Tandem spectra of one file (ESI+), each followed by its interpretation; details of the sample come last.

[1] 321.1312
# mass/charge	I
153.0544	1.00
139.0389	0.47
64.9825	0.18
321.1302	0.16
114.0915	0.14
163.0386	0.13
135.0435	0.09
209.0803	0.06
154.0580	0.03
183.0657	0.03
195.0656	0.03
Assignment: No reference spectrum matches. No confident formula. Fragments with one fitting formula: 139.0389 C7H7O3+, 114.0915 C6H12NO+. RT = 164 s

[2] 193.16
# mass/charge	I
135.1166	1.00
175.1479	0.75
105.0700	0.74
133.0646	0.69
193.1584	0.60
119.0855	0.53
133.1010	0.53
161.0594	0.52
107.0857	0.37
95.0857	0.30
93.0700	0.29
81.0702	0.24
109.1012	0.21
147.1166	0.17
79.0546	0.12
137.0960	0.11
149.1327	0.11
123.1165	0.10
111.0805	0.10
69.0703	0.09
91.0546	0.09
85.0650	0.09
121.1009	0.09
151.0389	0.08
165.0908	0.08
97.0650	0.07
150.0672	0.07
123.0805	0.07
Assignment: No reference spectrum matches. No confident formula. Fragments with one fitting formula: 149.1327 C11H17+, 147.1166 C11H15+, 137.0960 C9H13O+, 133.1010 C10H13+, 123.1165 C9H15+, 123.0805 C8H11O+, 119.0855 C9H11+, 111.0805 C7H11O+, 109.1012 C8H13+, 107.0857 C8H11+, 105.0700 C8H9+, 97.0650 C6H9O+, 95.0857 C7H11+, 93.0700 C7H9+, 91.0546 C7H7+, 85.0650 C5H9O+, 81.0702 C6H9+, 79.0546 C6H7+, 69.0703 C5H9+. RT = 172 s

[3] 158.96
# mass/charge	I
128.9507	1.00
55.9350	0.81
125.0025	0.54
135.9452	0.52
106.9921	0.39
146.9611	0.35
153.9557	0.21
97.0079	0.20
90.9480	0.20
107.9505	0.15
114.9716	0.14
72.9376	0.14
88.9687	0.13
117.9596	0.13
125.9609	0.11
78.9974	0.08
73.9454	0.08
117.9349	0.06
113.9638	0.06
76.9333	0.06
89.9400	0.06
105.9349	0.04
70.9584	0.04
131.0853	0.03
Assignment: Likely inorganic or metal-containing ion. RT = 172 s

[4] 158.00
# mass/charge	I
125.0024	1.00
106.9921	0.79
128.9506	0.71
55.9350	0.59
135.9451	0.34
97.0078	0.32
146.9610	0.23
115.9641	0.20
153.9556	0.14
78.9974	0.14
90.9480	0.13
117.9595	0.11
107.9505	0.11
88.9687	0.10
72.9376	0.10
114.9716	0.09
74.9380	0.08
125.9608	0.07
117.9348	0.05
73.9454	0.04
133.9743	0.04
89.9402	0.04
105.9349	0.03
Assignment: Likely inorganic or metal-containing ion. RT = 172 s

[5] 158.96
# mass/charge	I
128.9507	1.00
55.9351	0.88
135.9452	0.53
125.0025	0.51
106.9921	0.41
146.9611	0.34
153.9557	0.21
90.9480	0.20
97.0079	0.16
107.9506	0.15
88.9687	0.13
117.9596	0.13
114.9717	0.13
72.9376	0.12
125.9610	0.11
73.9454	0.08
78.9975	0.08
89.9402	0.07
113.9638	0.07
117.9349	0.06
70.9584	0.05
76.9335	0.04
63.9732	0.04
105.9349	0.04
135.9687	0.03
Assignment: Likely inorganic or metal-containing ion. RT = 158 s

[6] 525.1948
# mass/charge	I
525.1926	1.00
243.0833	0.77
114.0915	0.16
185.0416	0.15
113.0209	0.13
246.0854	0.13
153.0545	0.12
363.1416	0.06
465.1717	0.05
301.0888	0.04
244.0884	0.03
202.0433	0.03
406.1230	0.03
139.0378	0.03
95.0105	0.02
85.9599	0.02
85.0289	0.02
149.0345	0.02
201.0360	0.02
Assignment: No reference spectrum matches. No confident formula. Fragments with one fitting formula: 153.0545 C8H9O3+, 114.0915 C6H12NO+. RT = 171 s

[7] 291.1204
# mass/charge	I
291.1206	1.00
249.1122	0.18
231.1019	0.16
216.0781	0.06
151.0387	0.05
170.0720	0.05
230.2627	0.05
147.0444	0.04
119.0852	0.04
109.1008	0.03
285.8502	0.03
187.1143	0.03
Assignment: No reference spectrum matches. No confident formula. Fragments with one fitting formula: 119.0852 C9H11+, 109.1008 C8H13+. RT = 166 s

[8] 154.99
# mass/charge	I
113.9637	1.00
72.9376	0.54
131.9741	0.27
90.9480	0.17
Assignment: Likely inorganic or metal-containing ion. RT = 168 s

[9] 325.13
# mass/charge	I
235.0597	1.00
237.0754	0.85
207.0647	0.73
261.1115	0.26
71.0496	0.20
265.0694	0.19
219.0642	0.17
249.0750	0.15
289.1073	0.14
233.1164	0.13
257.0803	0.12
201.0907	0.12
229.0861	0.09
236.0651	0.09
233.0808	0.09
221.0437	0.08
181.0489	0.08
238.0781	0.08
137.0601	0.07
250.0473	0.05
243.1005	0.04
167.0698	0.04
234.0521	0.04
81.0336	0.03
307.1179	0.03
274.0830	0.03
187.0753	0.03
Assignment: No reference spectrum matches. No confident formula. Fragments with one fitting formula: 137.0601 C8H9O2+, 71.0496 C4H7O+. RT = 173 s

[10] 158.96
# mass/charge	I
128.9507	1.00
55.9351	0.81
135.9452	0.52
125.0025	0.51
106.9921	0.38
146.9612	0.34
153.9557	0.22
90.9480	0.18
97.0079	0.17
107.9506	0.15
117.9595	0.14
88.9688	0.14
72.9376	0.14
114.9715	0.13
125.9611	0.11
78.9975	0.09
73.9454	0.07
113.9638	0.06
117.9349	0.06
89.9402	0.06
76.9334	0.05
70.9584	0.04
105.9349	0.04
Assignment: Likely inorganic or metal-containing ion. RT = 165 s

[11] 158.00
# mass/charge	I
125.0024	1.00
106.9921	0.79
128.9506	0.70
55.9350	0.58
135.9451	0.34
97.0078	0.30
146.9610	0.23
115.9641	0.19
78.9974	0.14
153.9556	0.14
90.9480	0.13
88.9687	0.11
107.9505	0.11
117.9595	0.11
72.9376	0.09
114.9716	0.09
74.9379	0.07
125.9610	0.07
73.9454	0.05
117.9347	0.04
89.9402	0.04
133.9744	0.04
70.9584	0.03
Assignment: Likely inorganic or metal-containing ion. RT = 168 s

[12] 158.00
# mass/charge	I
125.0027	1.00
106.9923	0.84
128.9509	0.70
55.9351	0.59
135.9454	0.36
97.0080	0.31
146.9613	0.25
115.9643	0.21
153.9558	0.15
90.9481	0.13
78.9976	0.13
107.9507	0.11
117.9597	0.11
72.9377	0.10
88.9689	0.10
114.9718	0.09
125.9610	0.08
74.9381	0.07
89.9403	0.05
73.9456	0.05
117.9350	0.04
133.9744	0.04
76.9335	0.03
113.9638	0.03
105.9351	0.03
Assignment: Likely inorganic or metal-containing ion. RT = 164 s

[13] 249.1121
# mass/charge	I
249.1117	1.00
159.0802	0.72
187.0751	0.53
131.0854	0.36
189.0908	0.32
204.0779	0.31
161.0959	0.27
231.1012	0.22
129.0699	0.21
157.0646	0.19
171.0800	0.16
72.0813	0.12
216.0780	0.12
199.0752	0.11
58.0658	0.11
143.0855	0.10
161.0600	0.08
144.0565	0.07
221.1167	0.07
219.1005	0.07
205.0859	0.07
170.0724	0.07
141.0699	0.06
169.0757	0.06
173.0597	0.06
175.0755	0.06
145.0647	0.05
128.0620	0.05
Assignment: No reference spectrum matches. No confident formula. Fragments with one fitting formula: 143.0855 C11H11+, 141.0699 C11H9+, 131.0854 C10H11+, 129.0699 C10H9+, 72.0813 C4H10N+, 58.0658 C3H8N+. RT = 163 s

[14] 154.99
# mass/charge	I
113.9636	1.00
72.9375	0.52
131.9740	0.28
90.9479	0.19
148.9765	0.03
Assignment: Likely inorganic or metal-containing ion. RT = 171 s

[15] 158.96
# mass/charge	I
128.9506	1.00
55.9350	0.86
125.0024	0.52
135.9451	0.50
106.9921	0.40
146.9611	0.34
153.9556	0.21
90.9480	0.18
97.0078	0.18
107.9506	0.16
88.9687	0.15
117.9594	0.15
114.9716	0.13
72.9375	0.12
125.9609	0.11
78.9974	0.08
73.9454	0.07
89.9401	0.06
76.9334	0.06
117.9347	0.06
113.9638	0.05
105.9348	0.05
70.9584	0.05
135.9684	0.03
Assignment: Likely inorganic or metal-containing ion. RT = 168 s

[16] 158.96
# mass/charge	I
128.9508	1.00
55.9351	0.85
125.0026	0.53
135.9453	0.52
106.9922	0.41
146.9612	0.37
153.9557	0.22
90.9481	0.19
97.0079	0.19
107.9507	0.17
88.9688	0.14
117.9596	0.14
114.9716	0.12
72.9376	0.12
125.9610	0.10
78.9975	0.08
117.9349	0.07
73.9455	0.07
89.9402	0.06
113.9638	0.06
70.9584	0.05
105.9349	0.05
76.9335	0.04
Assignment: Likely inorganic or metal-containing ion. RT = 161 s

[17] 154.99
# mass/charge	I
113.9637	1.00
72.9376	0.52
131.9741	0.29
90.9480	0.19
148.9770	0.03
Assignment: Likely inorganic or metal-containing ion. RT = 163 s

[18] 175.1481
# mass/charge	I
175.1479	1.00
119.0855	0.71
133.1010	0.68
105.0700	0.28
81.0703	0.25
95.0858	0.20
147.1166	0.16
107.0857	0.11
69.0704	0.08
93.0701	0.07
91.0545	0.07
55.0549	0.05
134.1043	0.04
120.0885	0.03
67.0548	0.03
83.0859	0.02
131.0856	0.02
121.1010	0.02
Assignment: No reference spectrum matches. No confident formula. Fragments with one fitting formula: 147.1166 C11H15+, 133.1010 C10H13+, 119.0855 C9H11+, 107.0857 C8H11+, 105.0700 C8H9+, 95.0858 C7H11+, 93.0701 C7H9+, 91.0545 C7H7+, 81.0703 C6H9+, 69.0704 C5H9+, 55.0549 C4H7+. RT = 172 s

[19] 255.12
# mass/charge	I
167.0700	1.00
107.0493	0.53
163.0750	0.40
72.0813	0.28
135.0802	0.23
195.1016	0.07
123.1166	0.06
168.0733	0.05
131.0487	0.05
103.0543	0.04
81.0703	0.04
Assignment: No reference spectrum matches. No confident formula. Fragments with one fitting formula: 123.1166 C9H15+. RT = 168 s

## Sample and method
Organism: Euphorbiaceae
Acquired on: Q-Exactive Plus
Preparation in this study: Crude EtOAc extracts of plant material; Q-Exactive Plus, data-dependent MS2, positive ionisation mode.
Material: plant crude extract
Method: Q-Exactive Plus, ddMS2, positive mode
Extract: ethyl acetate
Setting: New Caledonia
Project: New Caledonian Euphorbiaceae part1
Tags: euphorbiaceae, new-caledonia
